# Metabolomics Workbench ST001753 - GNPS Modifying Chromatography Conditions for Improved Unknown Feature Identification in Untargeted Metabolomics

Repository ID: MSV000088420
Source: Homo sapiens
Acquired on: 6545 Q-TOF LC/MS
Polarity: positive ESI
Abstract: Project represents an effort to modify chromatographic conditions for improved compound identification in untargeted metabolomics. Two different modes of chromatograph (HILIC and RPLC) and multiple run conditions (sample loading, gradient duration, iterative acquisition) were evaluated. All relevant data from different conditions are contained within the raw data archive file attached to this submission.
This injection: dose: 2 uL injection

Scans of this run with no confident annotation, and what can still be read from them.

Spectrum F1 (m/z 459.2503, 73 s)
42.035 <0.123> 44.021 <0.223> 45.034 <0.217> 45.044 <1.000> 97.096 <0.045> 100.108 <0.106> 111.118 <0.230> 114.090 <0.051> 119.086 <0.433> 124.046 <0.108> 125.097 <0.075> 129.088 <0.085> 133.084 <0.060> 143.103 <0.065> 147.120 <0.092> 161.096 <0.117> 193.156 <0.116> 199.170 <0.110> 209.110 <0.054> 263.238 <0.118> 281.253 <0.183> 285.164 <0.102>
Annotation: Fragments with one fitting formula: 125.097 C8H13O+, 119.086 C9H11+, 111.118 C8H15+, 45.034 C2H5O+. No confident formula. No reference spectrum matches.

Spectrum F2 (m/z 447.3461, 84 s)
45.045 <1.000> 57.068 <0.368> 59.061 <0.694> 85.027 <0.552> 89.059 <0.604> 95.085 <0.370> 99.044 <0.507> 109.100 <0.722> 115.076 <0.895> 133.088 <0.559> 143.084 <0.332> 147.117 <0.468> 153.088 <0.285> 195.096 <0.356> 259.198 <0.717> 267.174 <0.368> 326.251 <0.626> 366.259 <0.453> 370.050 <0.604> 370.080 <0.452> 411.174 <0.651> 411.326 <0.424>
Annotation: Best ion formula, uncertain: C28H47O4+. Much of the strong signal is not assigned to this ion.

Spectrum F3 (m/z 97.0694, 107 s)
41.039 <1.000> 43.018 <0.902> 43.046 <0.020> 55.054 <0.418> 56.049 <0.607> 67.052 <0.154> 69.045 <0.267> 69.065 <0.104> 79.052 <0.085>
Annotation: No confident formula. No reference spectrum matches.

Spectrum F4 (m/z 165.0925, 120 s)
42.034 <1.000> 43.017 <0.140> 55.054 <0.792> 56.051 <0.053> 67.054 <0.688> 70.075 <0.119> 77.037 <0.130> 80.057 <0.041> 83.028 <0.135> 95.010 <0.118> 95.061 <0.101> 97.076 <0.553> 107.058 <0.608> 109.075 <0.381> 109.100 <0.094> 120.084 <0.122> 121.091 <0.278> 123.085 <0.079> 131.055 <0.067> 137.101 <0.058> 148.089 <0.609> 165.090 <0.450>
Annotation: Best ion formula, uncertain: C10H13O2+. This spectrum alone may not be enough to confirm it. Much of the strong signal is not assigned to this ion.

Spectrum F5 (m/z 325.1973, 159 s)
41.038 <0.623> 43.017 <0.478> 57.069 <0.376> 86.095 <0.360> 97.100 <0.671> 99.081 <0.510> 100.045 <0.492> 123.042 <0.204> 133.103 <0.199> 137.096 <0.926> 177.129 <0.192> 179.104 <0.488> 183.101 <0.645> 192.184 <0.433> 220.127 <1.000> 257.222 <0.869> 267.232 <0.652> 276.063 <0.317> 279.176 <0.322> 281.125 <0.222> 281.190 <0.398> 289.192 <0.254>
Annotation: Fragments with one fitting formula: 99.081 C6H11O+, 97.100 C7H13+, 57.069 C4H9+, 43.017 C2H3O+, 41.038 C3H5+. No confident formula. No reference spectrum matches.

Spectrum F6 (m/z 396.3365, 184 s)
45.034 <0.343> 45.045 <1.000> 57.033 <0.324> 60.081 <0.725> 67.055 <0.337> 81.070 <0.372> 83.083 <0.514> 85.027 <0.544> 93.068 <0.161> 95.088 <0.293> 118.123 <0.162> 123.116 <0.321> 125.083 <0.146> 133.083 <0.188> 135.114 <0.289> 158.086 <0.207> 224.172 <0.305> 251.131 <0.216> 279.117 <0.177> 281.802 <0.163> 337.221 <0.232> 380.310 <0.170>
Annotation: Fragments with one fitting formula: 123.116 C9H15+, 118.123 C6H16NO+, 81.070 C6H9+, 67.055 C5H7+, 60.081 C3H10N+, 57.033 C3H5O+, 45.034 C2H5O+. No confident formula. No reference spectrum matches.

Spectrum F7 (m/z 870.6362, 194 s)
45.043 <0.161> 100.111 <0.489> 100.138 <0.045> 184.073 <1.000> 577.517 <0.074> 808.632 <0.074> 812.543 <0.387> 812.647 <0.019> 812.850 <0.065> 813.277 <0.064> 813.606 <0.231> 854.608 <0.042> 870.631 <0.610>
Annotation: Probably PC 44:7, C52H90NO8P, as [M+H-H2O]+. Estimated probability 0.75.
Assigned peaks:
  100.111 C6H14N+
  184.073 C5H15NO4P+
  577.517 C37H69O4+
  808.632 C51H87NO4P+ loss of CH2O3
  813.606 C49H84NO6P+•
  854.608 C51H85NO7P+ loss of CH4
  870.631 C52H89NO7P+ (precursor)

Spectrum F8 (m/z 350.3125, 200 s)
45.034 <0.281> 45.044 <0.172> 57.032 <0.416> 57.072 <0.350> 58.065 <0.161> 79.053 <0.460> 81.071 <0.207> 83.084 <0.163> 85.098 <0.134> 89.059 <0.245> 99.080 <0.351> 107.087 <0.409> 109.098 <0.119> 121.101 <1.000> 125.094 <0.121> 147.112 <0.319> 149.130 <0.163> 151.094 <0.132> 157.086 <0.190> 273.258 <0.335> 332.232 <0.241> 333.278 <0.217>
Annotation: Fragments with one fitting formula: 147.112 C6H15N2O2+, 121.101 C9H13+, 107.087 C8H11+, 89.059 C4H9O2+, 81.071 C6H9+, 58.065 C3H8N+, 45.034 C2H5O+. Commonly read as 89.059 (polyethylene glycol unit), though other structures fit. No confident formula. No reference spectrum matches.

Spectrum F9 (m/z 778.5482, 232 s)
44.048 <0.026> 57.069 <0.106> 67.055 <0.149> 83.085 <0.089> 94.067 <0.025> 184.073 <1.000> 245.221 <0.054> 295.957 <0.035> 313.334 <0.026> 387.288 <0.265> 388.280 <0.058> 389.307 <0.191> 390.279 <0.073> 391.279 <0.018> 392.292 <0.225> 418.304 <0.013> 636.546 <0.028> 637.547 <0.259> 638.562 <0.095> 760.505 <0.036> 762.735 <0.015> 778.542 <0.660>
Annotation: Fragments with one fitting formula: 83.085 C6H11+, 67.055 C5H7+, 57.069 C4H9+. No confident formula. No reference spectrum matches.

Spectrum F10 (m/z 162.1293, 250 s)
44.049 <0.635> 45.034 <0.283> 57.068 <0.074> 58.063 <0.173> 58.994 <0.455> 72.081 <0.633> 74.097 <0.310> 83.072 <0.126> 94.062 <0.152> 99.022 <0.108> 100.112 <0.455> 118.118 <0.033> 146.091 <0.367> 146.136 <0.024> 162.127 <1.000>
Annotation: Fragments with one fitting formula: 100.112 C6H14N+, 72.081 C4H10N+, 44.049 C2H6N+. No confident formula. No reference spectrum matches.

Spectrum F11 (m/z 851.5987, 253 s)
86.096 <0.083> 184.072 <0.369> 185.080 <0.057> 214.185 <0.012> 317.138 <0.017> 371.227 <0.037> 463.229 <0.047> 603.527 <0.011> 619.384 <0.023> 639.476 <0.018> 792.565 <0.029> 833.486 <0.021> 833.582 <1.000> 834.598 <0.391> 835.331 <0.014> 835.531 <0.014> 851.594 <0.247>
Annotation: Mass differences fit H2O to 833.582. Fragments with one fitting formula: 86.096 C5H12N+. No confident formula. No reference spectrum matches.

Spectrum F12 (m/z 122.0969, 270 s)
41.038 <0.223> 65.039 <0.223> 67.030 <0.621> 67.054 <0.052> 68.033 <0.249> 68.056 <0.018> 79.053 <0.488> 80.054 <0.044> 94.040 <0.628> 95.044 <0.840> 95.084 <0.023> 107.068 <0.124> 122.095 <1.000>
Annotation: The ion is C8H12N+. A better scan would help confirm this.

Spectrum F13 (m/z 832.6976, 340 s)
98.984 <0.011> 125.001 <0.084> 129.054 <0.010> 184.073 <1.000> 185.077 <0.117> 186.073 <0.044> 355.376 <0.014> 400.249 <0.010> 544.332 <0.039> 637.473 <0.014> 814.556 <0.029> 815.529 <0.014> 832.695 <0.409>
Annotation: Best ion formula, uncertain: C47H96N2O7P+. The selected precursor is its M+1 isotope peak. Estimated probability 0.51.

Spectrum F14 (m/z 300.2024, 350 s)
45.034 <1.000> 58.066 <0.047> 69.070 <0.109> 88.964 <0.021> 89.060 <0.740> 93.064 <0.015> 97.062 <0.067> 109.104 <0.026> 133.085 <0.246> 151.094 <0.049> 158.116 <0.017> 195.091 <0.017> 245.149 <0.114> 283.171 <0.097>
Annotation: [M+NH4]+ of C12H26O7; probably Hexaethylene glycol, OCCOCCOCCOCCOCCOCCO or a near isomer. Estimated probability 0.83.
Chance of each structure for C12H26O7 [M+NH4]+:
  Hexaethylene glycol, OCCOCCOCCOCCOCCOCCO 0.45
  something else 0.55
Assigned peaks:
  45.034 C2H5O+
  69.070 C5H9+
  89.060 C4H9O2+
  133.085 C6H13O3+

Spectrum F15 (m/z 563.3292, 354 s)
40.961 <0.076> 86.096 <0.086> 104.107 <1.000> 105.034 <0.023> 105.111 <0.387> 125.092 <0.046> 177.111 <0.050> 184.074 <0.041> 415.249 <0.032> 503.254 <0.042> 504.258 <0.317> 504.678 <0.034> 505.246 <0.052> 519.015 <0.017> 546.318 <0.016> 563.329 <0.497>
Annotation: Fragments with one fitting formula: 104.107 C5H14NO+, 86.096 C5H12N+. Commonly read as 104.107 (choline), though other structures fit. No confident formula. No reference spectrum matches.
